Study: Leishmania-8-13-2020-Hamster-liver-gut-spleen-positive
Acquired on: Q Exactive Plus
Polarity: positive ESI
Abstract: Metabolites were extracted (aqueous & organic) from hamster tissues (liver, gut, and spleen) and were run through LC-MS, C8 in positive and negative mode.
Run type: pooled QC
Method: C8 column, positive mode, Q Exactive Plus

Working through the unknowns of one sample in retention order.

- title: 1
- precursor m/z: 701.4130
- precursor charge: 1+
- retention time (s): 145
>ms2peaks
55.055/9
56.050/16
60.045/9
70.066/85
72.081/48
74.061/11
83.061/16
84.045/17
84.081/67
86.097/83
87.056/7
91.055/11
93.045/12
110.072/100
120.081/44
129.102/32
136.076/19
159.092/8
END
By mass alone: 159.092 C10H11N2+, 136.076 C8H10NO+, 120.081 C8H10N+, 110.072 C5H8N3+, 93.045 C5H5N2+, 91.055 C7H7+, 87.056 C3H7N2O+, 86.097 C5H12N+, 84.081 C5H10N+, 84.045 C4H6NO+, 83.061 C4H7N2+, 74.061 C3H8NO+, 72.081 C4H10N+, 70.066 C4H8N+, 60.045 C2H6NO+, 56.050 C3H6N+, 55.055 C4H7+. Formula: undetermined. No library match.

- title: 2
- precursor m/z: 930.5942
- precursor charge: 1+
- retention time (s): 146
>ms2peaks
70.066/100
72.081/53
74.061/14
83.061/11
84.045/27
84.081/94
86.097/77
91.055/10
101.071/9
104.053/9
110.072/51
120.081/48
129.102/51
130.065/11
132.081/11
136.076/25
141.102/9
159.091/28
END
By mass alone: 159.091 C10H11N2+, 132.081 C9H10N+, 130.065 C9H8N+, 120.081 C8H10N+, 110.072 C5H8N3+, 101.071 C4H9N2O+, 91.055 C7H7+, 86.097 C5H12N+, 84.081 C5H10N+, 84.045 C4H6NO+, 83.061 C4H7N2+, 74.061 C3H8NO+, 72.081 C4H10N+, 70.066 C4H8N+. Formula: undetermined. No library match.

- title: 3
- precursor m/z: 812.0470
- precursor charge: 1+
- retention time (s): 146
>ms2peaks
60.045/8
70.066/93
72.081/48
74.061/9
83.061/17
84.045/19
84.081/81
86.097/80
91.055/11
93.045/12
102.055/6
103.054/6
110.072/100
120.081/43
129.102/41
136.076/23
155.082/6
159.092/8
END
By mass alone: 159.092 C10H11N2+, 120.081 C8H10N+, 110.072 C5H8N3+, 103.054 C8H7+, 102.055 C4H8NO2+, 93.045 C5H5N2+, 91.055 C7H7+, 86.097 C5H12N+, 84.081 C5H10N+, 84.045 C4H6NO+, 83.061 C4H7N2+, 74.061 C3H8NO+, 72.081 C4H10N+, 70.066 C4H8N+, 60.045 C2H6NO+. Formula: undetermined. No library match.

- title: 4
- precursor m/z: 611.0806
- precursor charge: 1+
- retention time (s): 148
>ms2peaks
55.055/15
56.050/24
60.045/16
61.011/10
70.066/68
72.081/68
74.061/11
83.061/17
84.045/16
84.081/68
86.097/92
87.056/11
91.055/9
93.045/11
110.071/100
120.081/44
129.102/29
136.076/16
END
By mass alone: 136.076 C8H10NO+, 120.081 C8H10N+, 110.071 C5H8N3+, 93.045 C5H5N2+, 91.055 C7H7+, 87.056 C3H7N2O+, 86.097 C5H12N+, 84.081 C5H10N+, 84.045 C4H6NO+, 83.061 C4H7N2+, 74.061 C3H8NO+, 72.081 C4H10N+, 70.066 C4H8N+, 60.045 C2H6NO+, 56.050 C3H6N+, 55.055 C4H7+. Formula: undetermined. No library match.

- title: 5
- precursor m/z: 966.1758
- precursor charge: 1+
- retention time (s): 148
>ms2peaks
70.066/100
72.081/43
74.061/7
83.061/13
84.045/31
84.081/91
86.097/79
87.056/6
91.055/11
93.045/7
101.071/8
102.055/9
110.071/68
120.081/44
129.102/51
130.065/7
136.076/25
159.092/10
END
By mass alone: 159.092 C10H11N2+, 130.065 C9H8N+, 120.081 C8H10N+, 110.071 C5H8N3+, 102.055 C4H8NO2+, 101.071 C4H9N2O+, 93.045 C5H5N2+, 91.055 C7H7+, 87.056 C3H7N2O+, 86.097 C5H12N+, 84.081 C5H10N+, 84.045 C4H6NO+, 83.061 C4H7N2+, 74.061 C3H8NO+, 72.081 C4H10N+, 70.066 C4H8N+. Formula: undetermined. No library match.

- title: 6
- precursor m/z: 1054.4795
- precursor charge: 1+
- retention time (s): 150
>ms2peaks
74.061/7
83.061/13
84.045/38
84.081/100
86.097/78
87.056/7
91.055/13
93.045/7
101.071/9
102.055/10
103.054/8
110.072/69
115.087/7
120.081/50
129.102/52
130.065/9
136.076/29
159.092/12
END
By mass alone: 159.092 C10H11N2+, 130.065 C9H8N+, 120.081 C8H10N+, 115.087 C5H11N2O+, 110.072 C5H8N3+, 103.054 C8H7+, 102.055 C4H8NO2+, 101.071 C4H9N2O+, 93.045 C5H5N2+, 91.055 C7H7+, 87.056 C3H7N2O+, 86.097 C5H12N+, 84.081 C5H10N+, 84.045 C4H6NO+, 83.061 C4H7N2+, 74.061 C3H8NO+. Formula: undetermined. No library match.

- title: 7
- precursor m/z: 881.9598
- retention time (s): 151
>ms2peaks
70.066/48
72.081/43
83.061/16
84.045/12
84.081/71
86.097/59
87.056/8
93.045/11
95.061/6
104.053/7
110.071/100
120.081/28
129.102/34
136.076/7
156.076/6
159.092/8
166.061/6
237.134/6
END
By mass alone: 159.092 C10H11N2+, 156.076 C6H10N3O2+, 120.081 C8H10N+, 110.071 C5H8N3+, 95.061 C5H7N2+, 93.045 C5H5N2+, 87.056 C3H7N2O+, 86.097 C5H12N+, 84.081 C5H10N+, 84.045 C4H6NO+, 83.061 C4H7N2+, 72.081 C4H10N+, 70.066 C4H8N+. Formula: undetermined. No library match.

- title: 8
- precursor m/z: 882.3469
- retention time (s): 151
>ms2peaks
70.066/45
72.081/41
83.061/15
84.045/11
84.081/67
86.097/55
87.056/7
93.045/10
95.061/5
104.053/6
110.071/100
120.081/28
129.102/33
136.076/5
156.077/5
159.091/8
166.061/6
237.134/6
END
By mass alone: 159.091 C10H11N2+, 156.077 C6H10N3O2+, 120.081 C8H10N+, 110.071 C5H8N3+, 95.061 C5H7N2+, 93.045 C5H5N2+, 87.056 C3H7N2O+, 86.097 C5H12N+, 84.081 C5H10N+, 84.045 C4H6NO+, 83.061 C4H7N2+, 72.081 C4H10N+, 70.066 C4H8N+. Formula: undetermined. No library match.

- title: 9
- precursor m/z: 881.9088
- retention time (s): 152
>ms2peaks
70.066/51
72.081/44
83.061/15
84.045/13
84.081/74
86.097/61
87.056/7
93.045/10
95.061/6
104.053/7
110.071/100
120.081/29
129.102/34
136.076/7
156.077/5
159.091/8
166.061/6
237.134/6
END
By mass alone: 159.091 C10H11N2+, 156.077 C6H10N3O2+, 120.081 C8H10N+, 110.071 C5H8N3+, 95.061 C5H7N2+, 93.045 C5H5N2+, 87.056 C3H7N2O+, 86.097 C5H12N+, 84.081 C5H10N+, 84.045 C4H6NO+, 83.061 C4H7N2+, 72.081 C4H10N+, 70.066 C4H8N+. Formula: undetermined. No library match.

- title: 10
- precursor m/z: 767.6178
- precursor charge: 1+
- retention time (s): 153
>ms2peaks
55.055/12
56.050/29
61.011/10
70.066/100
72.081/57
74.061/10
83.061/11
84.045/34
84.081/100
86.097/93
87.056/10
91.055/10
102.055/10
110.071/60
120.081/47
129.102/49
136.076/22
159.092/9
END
By mass alone: 159.092 C10H11N2+, 120.081 C8H10N+, 110.071 C5H8N3+, 102.055 C4H8NO2+, 91.055 C7H7+, 87.056 C3H7N2O+, 86.097 C5H12N+, 84.081 C5H10N+, 84.045 C4H6NO+, 83.061 C4H7N2+, 74.061 C3H8NO+, 72.081 C4H10N+, 70.066 C4H8N+, 56.050 C3H6N+, 55.055 C4H7+. Formula: undetermined. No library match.

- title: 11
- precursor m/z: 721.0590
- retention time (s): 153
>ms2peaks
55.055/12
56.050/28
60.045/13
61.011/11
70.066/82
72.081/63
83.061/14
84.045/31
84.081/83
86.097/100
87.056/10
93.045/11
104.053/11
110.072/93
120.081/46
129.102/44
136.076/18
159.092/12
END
By mass alone: 159.092 C10H11N2+, 136.076 C8H10NO+, 120.081 C8H10N+, 110.072 C5H8N3+, 93.045 C5H5N2+, 87.056 C3H7N2O+, 86.097 C5H12N+, 84.081 C5H10N+, 84.045 C4H6NO+, 83.061 C4H7N2+, 72.081 C4H10N+, 70.066 C4H8N+, 60.045 C2H6NO+, 56.050 C3H6N+, 55.055 C4H7+. Formula: undetermined. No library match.

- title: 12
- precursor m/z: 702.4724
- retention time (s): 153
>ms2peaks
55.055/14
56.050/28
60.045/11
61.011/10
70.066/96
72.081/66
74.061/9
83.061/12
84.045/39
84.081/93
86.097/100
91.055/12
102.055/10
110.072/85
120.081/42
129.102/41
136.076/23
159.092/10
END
By mass alone: 159.092 C10H11N2+, 120.081 C8H10N+, 110.072 C5H8N3+, 102.055 C4H8NO2+, 91.055 C7H7+, 86.097 C5H12N+, 84.081 C5H10N+, 84.045 C4H6NO+, 83.061 C4H7N2+, 74.061 C3H8NO+, 72.081 C4H10N+, 70.066 C4H8N+, 60.045 C2H6NO+, 56.050 C3H6N+, 55.055 C4H7+. Formula: undetermined. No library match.

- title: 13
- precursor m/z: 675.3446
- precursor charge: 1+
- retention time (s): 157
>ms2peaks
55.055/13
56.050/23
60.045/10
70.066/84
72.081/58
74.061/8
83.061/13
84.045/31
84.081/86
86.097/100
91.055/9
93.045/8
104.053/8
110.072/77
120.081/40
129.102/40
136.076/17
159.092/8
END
By mass alone: 159.092 C10H11N2+, 120.081 C8H10N+, 110.072 C5H8N3+, 93.045 C5H5N2+, 91.055 C7H7+, 86.097 C5H12N+, 84.081 C5H10N+, 84.045 C4H6NO+, 83.061 C4H7N2+, 74.061 C3H8NO+, 72.081 C4H10N+, 70.066 C4H8N+, 60.045 C2H6NO+, 56.050 C3H6N+, 55.055 C4H7+. Formula: undetermined. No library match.

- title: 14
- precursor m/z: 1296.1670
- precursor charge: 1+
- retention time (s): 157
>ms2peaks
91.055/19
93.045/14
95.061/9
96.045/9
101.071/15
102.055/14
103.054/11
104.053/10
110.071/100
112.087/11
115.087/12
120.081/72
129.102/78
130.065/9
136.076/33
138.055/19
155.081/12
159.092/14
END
By mass alone: 159.092 C10H11N2+, 130.065 C9H8N+, 120.081 C8H10N+, 115.087 C5H11N2O+, 112.087 C5H10N3+, 110.071 C5H8N3+, 103.054 C8H7+, 102.055 C4H8NO2+, 101.071 C4H9N2O+, 96.045 C5H6NO+, 95.061 C5H7N2+, 93.045 C5H5N2+, 91.055 C7H7+. Formula: undetermined. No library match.

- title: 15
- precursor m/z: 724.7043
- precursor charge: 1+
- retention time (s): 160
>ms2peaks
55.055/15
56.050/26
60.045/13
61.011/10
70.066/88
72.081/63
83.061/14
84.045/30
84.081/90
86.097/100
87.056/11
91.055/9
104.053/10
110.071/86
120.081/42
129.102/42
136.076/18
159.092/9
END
By mass alone: 159.092 C10H11N2+, 120.081 C8H10N+, 110.071 C5H8N3+, 91.055 C7H7+, 87.056 C3H7N2O+, 86.097 C5H12N+, 84.081 C5H10N+, 84.045 C4H6NO+, 83.061 C4H7N2+, 72.081 C4H10N+, 70.066 C4H8N+, 60.045 C2H6NO+, 56.050 C3H6N+, 55.055 C4H7+. Formula: undetermined. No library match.

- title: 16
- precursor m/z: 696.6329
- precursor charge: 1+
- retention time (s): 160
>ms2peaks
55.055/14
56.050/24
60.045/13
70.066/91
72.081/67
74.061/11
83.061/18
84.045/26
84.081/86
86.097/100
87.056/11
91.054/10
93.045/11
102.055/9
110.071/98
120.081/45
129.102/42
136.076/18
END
By mass alone: 120.081 C8H10N+, 110.071 C5H8N3+, 102.055 C4H8NO2+, 93.045 C5H5N2+, 91.054 C7H7+, 87.056 C3H7N2O+, 86.097 C5H12N+, 84.081 C5H10N+, 84.045 C4H6NO+, 83.061 C4H7N2+, 74.061 C3H8NO+, 72.081 C4H10N+, 70.066 C4H8N+, 60.045 C2H6NO+, 56.050 C3H6N+, 55.055 C4H7+. Formula: undetermined. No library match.

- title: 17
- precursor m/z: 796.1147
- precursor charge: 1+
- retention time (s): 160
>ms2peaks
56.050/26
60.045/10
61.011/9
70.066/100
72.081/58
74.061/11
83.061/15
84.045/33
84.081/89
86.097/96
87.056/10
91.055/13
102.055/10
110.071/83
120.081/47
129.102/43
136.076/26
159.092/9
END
By mass alone: 159.092 C10H11N2+, 120.081 C8H10N+, 110.071 C5H8N3+, 102.055 C4H8NO2+, 91.055 C7H7+, 87.056 C3H7N2O+, 86.097 C5H12N+, 84.081 C5H10N+, 84.045 C4H6NO+, 83.061 C4H7N2+, 74.061 C3H8NO+, 72.081 C4H10N+, 70.066 C4H8N+, 60.045 C2H6NO+, 56.050 C3H6N+. Formula: undetermined. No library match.

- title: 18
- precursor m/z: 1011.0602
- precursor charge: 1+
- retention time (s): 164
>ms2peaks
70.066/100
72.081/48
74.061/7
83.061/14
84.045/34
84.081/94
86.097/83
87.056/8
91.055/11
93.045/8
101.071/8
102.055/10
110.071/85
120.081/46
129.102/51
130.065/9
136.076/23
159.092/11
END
By mass alone: 159.092 C10H11N2+, 130.065 C9H8N+, 120.081 C8H10N+, 110.071 C5H8N3+, 102.055 C4H8NO2+, 101.071 C4H9N2O+, 93.045 C5H5N2+, 91.055 C7H7+, 87.056 C3H7N2O+, 86.097 C5H12N+, 84.081 C5H10N+, 84.045 C4H6NO+, 83.061 C4H7N2+, 74.061 C3H8NO+, 72.081 C4H10N+, 70.066 C4H8N+. Formula: undetermined. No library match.

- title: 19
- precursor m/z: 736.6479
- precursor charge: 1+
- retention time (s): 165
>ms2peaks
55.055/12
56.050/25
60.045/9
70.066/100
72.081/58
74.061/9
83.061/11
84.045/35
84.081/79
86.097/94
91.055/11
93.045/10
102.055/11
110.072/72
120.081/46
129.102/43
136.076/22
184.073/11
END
By mass alone: 120.081 C8H10N+, 110.072 C5H8N3+, 102.055 C4H8NO2+, 93.045 C5H5N2+, 91.055 C7H7+, 86.097 C5H12N+, 84.081 C5H10N+, 84.045 C4H6NO+, 83.061 C4H7N2+, 74.061 C3H8NO+, 72.081 C4H10N+, 70.066 C4H8N+, 60.045 C2H6NO+, 56.050 C3H6N+, 55.055 C4H7+. Formula: undetermined. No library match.

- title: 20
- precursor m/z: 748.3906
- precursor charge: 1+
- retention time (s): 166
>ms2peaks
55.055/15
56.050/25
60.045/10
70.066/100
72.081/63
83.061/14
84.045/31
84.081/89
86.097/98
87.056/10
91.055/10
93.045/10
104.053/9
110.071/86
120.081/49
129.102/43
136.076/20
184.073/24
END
By mass alone: 120.081 C8H10N+, 110.071 C5H8N3+, 93.045 C5H5N2+, 91.055 C7H7+, 87.056 C3H7N2O+, 86.097 C5H12N+, 84.081 C5H10N+, 84.045 C4H6NO+, 83.061 C4H7N2+, 72.081 C4H10N+, 70.066 C4H8N+, 60.045 C2H6NO+, 56.050 C3H6N+, 55.055 C4H7+. Formula: undetermined. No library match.

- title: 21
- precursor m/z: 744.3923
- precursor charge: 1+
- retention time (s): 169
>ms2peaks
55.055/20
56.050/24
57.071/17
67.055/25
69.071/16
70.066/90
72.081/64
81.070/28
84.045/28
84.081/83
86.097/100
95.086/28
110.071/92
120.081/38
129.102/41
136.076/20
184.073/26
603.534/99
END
By mass alone: 136.076 C8H10NO+, 120.081 C8H10N+, 110.071 C5H8N3+, 95.086 C7H11+, 86.097 C5H12N+, 84.081 C5H10N+, 84.045 C4H6NO+, 81.070 C6H9+, 72.081 C4H10N+, 70.066 C4H8N+, 69.071 C5H9+, 67.055 C5H7+, 57.071 C4H9+, 56.050 C3H6N+, 55.055 C4H7+. Formula: undetermined. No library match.

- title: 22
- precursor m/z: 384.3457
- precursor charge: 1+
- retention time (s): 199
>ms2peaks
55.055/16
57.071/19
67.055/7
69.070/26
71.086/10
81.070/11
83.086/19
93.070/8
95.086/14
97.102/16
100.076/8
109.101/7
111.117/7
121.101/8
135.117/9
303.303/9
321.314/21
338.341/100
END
The ion is C23H46NO3+.

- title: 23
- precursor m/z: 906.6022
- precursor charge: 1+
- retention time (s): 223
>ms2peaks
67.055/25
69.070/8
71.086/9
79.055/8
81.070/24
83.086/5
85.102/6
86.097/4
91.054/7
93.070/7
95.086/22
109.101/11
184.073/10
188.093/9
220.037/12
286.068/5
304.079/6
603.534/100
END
Tentatively CCCCCC=CCC=CCCCCCCCC(=O)OC(COC(=O)CCCCCCCCCCCCCCCCC)COP(=O)(O)OCCNCC1(O)OCC(O)C(O)C1O or a related isomer (C47H88NO13P, [M+H]+). Likely class: Glycerophospholipids.
Annotated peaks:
- m/z 67.055 C5H7+
- m/z 69.070 C5H9+
- m/z 71.086 C5H11+
- m/z 79.055 C6H7+
- m/z 81.070 C6H9+
- m/z 83.086 C6H11+
- m/z 85.102 C6H13+
- m/z 86.097 C5H12N+
- m/z 91.054 C7H7+
- m/z 93.070 C7H9+
- m/z 95.086 C7H11+
- m/z 109.101 C8H13+
- m/z 184.073 C5H15NO4P+
- m/z 188.093 C8H14NO4+
- m/z 220.037 C7H11NO5P+
- m/z 286.068 C8H17NO8P+
- m/z 304.079 C8H19NO9P+
- m/z 603.534 C39H71O4+
Structure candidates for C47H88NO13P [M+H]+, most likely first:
- CCCCCC=CCC=CCCCCCCCC(=O)OC(COC(=O)CCCCCCCCCCCCCCCCC)COP(=O)(O)OCCNCC1(O)OCC(O)C(O)C1O 0.69
- not listed 0.31

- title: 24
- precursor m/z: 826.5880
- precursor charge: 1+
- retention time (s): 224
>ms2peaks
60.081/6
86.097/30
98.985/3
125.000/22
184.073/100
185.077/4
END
C46H85NO9P+; most likely C46H84NO9P as [M+H]+. No structure assigned. Likely class: Glycerophospholipids.
Annotated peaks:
- m/z 60.081 C3H10N+
- m/z 86.097 C5H12N+
- m/z 125.000 C2H6O4P+
- m/z 184.073 C5H15NO4P+

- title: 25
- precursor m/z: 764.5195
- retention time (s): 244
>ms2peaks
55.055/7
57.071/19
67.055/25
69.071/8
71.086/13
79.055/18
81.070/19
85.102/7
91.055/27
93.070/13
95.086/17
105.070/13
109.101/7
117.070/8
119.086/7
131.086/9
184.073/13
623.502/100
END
The ion is C43H75NO8P+. Likely class: Glycerophospholipids.
Annotated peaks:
- m/z 55.055 C4H7+
- m/z 57.071 C4H9+
- m/z 67.055 C5H7+
- m/z 69.071 C5H9+
- m/z 71.086 C5H11+
- m/z 79.055 C6H7+
- m/z 81.070 C6H9+
- m/z 85.102 C6H13+
- m/z 91.055 C7H7+
- m/z 93.070 C7H9+
- m/z 95.086 C7H11+
- m/z 105.070 C8H9+
- m/z 109.101 C8H13+
- m/z 117.070 C9H9+
- m/z 119.086 C9H11+
- m/z 131.086 C10H11+
- m/z 184.073 C5H15NO4P+
